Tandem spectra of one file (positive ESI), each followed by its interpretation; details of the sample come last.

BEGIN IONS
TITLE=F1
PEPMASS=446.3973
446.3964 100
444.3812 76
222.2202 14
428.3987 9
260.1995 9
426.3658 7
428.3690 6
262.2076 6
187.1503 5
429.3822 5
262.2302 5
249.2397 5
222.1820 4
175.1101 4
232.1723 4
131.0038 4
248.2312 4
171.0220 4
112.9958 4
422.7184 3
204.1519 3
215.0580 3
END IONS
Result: Tentative composition C29H52NO2+. This scan alone may not settle the call. Observed at 5.1 min.

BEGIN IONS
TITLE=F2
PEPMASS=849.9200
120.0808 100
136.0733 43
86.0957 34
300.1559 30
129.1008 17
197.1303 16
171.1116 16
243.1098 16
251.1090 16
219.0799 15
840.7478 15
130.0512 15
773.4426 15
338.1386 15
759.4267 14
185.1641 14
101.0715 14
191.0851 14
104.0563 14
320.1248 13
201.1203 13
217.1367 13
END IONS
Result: Small ions: 120.0808 C8H10N+, 86.0957 C5H12N+. Commonly read as 120.0808 (phenylalanine immonium), 86.0957 (leucine or isoleucine immonium), though other structures fit. Observed at 5.2 min.

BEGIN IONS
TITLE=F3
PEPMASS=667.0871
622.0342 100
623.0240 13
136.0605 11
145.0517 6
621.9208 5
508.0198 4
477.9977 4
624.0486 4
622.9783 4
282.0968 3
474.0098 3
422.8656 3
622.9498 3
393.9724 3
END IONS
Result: No confident match or formula. Observed at 1.7 min.

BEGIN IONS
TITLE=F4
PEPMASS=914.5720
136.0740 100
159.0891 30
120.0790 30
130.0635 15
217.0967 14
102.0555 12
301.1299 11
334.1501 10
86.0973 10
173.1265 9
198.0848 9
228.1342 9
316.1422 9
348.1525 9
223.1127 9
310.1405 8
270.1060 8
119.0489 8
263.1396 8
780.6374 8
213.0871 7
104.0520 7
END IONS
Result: Small ions: 102.0555 C4H8NO2+. Observed at 5.3 min.

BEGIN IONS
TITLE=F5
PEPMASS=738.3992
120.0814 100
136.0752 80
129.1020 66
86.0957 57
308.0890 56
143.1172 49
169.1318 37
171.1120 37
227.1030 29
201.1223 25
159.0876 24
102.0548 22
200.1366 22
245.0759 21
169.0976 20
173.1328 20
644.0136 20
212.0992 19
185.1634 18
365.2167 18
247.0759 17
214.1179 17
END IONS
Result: Small ions: 173.1328 C13H17+, 129.1020 C6H13N2O+, 102.0548 C4H8NO2+, 86.0957 C5H12N+. Commonly read as 86.0957 (leucine or isoleucine immonium), though other structures fit. Observed at 5.2 min.

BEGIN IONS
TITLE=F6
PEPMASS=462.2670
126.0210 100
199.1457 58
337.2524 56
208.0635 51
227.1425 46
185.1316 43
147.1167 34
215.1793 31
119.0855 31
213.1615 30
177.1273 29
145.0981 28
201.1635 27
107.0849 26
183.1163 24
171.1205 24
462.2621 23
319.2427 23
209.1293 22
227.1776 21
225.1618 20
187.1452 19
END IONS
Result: Tentative composition C26H40NO4S+. Estimated probability 0.64. Observed at 4.7 min.
Peak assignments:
  107.0849 C8H11+
  119.0855 C9H11+
  126.0210 C2H8NO3S+
  147.1167 C11H15+
  171.1205 C10H19S+
  177.1273 C12H17O+
  183.1163 C14H15+
  185.1316 C14H17+
  201.1635 C15H21+
  208.0635 C7H14NO4S+
  215.1793 C16H23+
  227.1425 C16H19O+
  319.2427 C24H31+ (loss of C2H9NO4S)
  337.2524 C24H33O+ (loss of C2H7NO3S)
  462.2621 C26H40NO4S+ precursor

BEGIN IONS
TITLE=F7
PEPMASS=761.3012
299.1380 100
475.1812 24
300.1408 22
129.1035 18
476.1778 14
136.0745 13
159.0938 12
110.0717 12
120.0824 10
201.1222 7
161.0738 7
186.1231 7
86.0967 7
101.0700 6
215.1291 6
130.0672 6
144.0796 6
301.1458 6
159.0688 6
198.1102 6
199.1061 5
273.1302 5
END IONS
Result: Tentative composition C39H45N4O12+. Estimated probability 0.66. Observed at 5.7 min.
Possible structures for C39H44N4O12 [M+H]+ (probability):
  Bilirubin glucuronide, C=CC1=C(C)C(=Cc2[nH]c(Cc3[nH]c(C=C4NC(=O)C(C)=C4C=C)c(C)c3CCC(=O)O)c(CCC(=O)OC3OC(C(=O)O)C(O)C(O)C3O)c2C)NC1=O: 0.30
  mono(glucosyluronic acid)bilirubin, C=CC1=C(C)C(=Cc2[nH]c(Cc3[nH]c(C=C4NC(=O)C(C)=C4C=C)c(C)c3CCC(=O)OC3OC(C(=O)O)C(O)C(O)C3O)c(CCC(=O)O)c2C)NC1=O: 0.11
  C=CC1=C(C)C(=Cc2[nH]c(Cc3[nH]c(C=C4NC(=O)C(C)=C4C=C)c(C)c3CCC(=O)O)c(CCC(=O)OC3C(O)OC(C(=O)O)C(O)C3O)c2C)NC1=O: 0.05
  C=CC1=C(C)C(=Cc2[nH]c(Cc3[nH]c(C=C4NC(=O)C(C)=C4C=C)c(C)c3CCC(=O)OC3C(O)C(O)OC(C(=O)O)C3O)c(CCC(=O)O)c2C)NC1=O: 0.04
  C=CC1=C(C)C(=CC2=NC(Cc3[nH]c(C=C4NC(=O)C(C)=C4C=C)c(C)c3CCC(=O)OC3OC(C(=O)O)C(O)C(O)C3O)C(CCC(=O)O)=C2C)NC1=O: 0.03
  not listed: 0.47
Peak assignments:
  86.0967 C5H12N+
  101.0700 C4H9N2O+
  110.0717 C5H8N3+
  136.0745 C8H10NO+
  144.0796 C10H10N+
  186.1231 C8H16N3O2+
  201.1222 C9H17N2O3+
  215.1291 C12H15N4+
  299.1380 C17H19N2O3+
  476.1778 C23H28N2O9+•

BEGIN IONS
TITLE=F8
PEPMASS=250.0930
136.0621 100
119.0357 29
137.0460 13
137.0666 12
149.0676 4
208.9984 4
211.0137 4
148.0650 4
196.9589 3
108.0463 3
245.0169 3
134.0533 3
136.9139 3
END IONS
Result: Ion C10H12N5O3+, likely [M+H]+ of C10H11N5O3; structure open. This scan alone may not settle the call. Estimated probability 0.79. Observed at 1.1 min.
Possible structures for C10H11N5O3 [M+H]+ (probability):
  Nc1ncnc2c1ncn2C1OC(CO)C=C1O: 0.09
  Nc1ncnc2c1ncn2C1C=C(O)C(CO)O1 (in silico): 0.05
  Nc1ncnc2c1ncn2C1OC(CO)C2OC21: 0.03
  not listed: 0.83
Peak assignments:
  119.0357 C5H3N4+ (loss of C5H9NO3)
  136.0621 C5H6N5+ (loss of C5H6O3)
  137.0460 C5H5N4O+ (loss of C5H7NO2)

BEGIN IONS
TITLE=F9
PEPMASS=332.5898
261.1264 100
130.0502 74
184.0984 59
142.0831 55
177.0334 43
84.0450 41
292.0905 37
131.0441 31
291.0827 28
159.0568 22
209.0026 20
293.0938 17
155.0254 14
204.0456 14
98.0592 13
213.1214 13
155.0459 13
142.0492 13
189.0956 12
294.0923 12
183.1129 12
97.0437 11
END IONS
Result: Small ions: 130.0502 C5H8NO3+, 84.0450 C4H6NO+. Commonly read as 84.0450 (glutamate or glutamine fragment), though other structures fit. Observed at 2.4 min.

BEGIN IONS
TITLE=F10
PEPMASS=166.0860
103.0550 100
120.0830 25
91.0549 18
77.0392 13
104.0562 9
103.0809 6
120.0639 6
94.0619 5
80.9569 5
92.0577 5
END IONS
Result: Tentative composition C9H12NO2+. The call may need more than this one scan. Observed at 1.0 min.

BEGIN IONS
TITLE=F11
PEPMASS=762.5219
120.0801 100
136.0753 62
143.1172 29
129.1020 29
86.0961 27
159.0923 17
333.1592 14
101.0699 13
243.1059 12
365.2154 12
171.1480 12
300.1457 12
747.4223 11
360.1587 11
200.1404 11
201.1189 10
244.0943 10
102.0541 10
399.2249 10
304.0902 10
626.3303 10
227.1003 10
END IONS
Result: Small ions: 136.0753 C8H10NO+, 129.1020 C6H13N2O+, 120.0801 C8H10N+, 102.0541 C4H8NO2+, 101.0699 C4H9N2O+, 86.0961 C5H12N+. Commonly read as 136.0753 (tyrosine immonium), 120.0801 (phenylalanine immonium), 86.0961 (leucine or isoleucine immonium), though other structures fit. Observed at 5.2 min.

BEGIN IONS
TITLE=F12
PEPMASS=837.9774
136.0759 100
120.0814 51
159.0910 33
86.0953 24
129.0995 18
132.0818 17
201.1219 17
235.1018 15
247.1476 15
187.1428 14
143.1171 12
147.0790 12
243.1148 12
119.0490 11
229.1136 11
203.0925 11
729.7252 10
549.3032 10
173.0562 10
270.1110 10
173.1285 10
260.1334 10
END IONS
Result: Small ions: 159.0910 C10H11N2+, 136.0759 C8H10NO+. Commonly read as 159.0910 (tryptophan immonium), 136.0759 (tyrosine immonium), though other structures fit. Observed at 5.5 min.

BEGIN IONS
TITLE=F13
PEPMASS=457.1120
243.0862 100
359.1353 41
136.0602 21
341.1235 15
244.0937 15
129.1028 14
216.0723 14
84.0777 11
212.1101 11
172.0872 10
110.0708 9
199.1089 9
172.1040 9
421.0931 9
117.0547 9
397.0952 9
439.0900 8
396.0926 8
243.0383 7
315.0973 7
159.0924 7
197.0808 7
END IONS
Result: [M+H]+ of C17H21N4O9P, probably flavin mononucleotide, Cc1cc2nc3c(O)nc(=O)nc-3n(CC(O)C(O)C(O)COP(=O)(O)O)c2cc1C. Estimated probability 0.78. Observed at 3.0 min.
Possible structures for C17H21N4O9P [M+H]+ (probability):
  flavin mononucleotide, Cc1cc2nc3c(O)nc(=O)nc-3n(CC(O)C(O)C(O)COP(=O)(O)O)c2cc1C: 0.78
  Cc1cc2nc3c(=O)[nH]c(=O)nc-3n(CC(O)C(OP(=O)(O)O)C(O)CO)c2cc1C: 0.07
  Cc1cc2nc3c(=O)[nH]c(=O)nc-3n(CC(O)C(O)C(CO)OP(=O)(O)O)c2cc1C: 0.06
  Cc1ccc2c(nc3c(=O)[nH]c(=O)nc-3n2CC(O)C(O)C(O)COP(=O)(O)O)c1C: 0.03
  not listed: 0.06
Peak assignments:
  110.0708 C5H8N3+
  117.0547 C5H9O3+
  129.1028 C6H13N2O+
  136.0602 C4H10NO4+
  243.0383 C12H7N2O4+
  359.1353 C17H19N4O5+ (piece *CC(O)C(O)C(O)Cn1c2nc(=O)nc(O)c-2nc2cc(C)c(C)cc21)
  396.0926 C16H19N3O7P+ (loss of CH3NO2)

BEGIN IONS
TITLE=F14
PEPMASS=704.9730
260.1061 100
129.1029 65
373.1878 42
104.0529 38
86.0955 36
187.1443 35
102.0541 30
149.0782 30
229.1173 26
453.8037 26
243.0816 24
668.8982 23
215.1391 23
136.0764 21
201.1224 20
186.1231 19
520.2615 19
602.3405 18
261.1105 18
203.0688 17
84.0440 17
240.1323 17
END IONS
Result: Small ions: 102.0541 C4H8NO2+, 86.0955 C5H12N+, 84.0440 C4H6NO+. Commonly read as 86.0955 (leucine or isoleucine immonium), 84.0440 (glutamate or glutamine fragment), though other structures fit. Observed at 4.5 min.

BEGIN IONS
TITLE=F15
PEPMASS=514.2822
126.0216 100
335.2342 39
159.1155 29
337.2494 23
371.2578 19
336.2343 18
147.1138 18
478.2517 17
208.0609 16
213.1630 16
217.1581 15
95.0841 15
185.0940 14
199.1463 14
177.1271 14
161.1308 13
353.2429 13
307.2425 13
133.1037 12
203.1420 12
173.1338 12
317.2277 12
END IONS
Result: Ion C26H44NO7S+, likely [M+H]+ of C26H43NO7S; structure open. Estimated probability 0.73. Observed at 4.5 min.
Peak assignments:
  126.0216 C2H8NO3S+
  133.1037 C7H17S+
  159.1155 C12H15+
  177.1271 C12H17O+
  203.1420 C14H19O+
  208.0609 C10H10NO4+
  213.1630 C16H21+
  217.1581 C15H21O+
  307.2425 C23H31+
  317.2277 C21H33S+ (loss of C5H11NO7)
  336.2343 C20H34NOS+ (loss of C6H10O6)
  371.2578 C24H35O3+ (loss of C2H9NO4S)

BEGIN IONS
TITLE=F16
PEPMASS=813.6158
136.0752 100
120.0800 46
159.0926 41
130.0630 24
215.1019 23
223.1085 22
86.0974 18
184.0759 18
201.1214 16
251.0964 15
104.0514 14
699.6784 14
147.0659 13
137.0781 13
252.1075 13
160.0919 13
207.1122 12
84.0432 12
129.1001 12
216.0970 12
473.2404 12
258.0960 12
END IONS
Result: Small ions: 136.0752 C8H10NO+, 120.0800 C8H10N+. Commonly read as 136.0752 (tyrosine immonium), 120.0800 (phenylalanine immonium), though other structures fit. Observed at 5.4 min.

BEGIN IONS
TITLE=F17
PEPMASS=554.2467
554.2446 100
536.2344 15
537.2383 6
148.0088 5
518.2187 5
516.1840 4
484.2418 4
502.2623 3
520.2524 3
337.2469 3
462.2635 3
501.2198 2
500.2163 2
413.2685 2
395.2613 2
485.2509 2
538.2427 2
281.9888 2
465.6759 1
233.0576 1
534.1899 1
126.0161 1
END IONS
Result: Mass differences fit H2O to 536.2344, 3 H2O to 500.2163. Observed at 4.7 min.

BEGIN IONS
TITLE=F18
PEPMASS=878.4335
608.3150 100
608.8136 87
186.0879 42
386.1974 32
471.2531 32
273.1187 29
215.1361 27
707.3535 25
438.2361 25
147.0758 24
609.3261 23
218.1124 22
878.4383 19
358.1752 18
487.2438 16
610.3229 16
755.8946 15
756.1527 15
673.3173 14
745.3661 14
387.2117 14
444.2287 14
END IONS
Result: Small ions: 147.0758 C5H11N2O3+. Observed at 4.2 min.

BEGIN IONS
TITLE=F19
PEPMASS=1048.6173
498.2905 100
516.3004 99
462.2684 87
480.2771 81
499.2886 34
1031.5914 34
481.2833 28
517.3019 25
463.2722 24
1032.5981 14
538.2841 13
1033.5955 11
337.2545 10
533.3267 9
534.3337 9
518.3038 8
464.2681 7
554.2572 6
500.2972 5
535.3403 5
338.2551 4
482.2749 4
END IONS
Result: Tentative composition C52H94N3O14S2+. This ion alone may not settle the call. Estimated probability 0.81. Observed at 4.7 min.
Peak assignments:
  337.2545 C21H37OS+
  1031.5914 C52H91N2O14S2+ (loss of NH3)
  1032.5981 C52H92N2O14S2+•

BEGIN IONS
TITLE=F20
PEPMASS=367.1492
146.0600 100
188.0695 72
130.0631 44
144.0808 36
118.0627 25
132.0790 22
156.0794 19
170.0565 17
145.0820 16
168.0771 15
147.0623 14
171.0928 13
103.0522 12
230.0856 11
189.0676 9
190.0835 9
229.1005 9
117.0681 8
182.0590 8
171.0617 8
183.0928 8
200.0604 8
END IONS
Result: Ion C17H23N2O7+, likely [M+H]+ of C17H22N2O7; structure open. This scan alone may not settle the call. Estimated probability 0.80. Observed at 2.2 min.
Possible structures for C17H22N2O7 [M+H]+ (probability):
  O=C(O)C(Cc1c[nH]c2ccccc12)NCC(=O)C(O)C(O)C(O)CO: 0.13
  N-(1-Deoxy-1-fructosyl)tryptophan, O=C(O)C(Cc1c[nH]c2ccccc12)NCC1(O)OC(CO)C(O)C1O: 0.05
  not listed: 0.82
Peak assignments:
  144.0808 C10H10N+
  146.0600 C9H8NO+
  168.0771 C9H12O3+•
  170.0565 C8H10O4+•
  182.0590 C12H8NO+ (loss of C5H15NO6)
  188.0695 C11H10NO2+ (loss of C6H13NO5)

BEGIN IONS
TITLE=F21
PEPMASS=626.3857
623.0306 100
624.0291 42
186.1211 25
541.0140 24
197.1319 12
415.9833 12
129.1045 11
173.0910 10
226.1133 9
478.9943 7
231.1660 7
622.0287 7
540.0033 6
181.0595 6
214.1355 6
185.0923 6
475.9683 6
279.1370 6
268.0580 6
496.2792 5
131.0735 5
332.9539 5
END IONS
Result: Tentative composition C29H52N7O8+. This scan alone may not settle the call. Some main peaks are unassigned, so the spectrum may be mixed. Observed at 3.3 min.

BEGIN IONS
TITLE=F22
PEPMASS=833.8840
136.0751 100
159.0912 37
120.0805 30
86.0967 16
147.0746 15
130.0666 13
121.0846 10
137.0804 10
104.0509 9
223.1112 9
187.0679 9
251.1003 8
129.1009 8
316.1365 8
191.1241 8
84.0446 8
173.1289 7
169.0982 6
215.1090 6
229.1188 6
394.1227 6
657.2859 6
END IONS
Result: Small ions: 159.0912 C10H11N2+, 120.0805 C8H10N+, 86.0967 C5H12N+, 84.0446 C4H6NO+. Commonly read as 159.0912 (tryptophan immonium), 120.0805 (phenylalanine immonium), 86.0967 (leucine or isoleucine immonium), though other structures fit. Observed at 5.4 min.

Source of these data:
Species: Mus musculus
Acquired on: maXis
Sample: treatment: antibiotics and bile acid gavage; material: liver
Data set: Antibiotic Mice Liver data
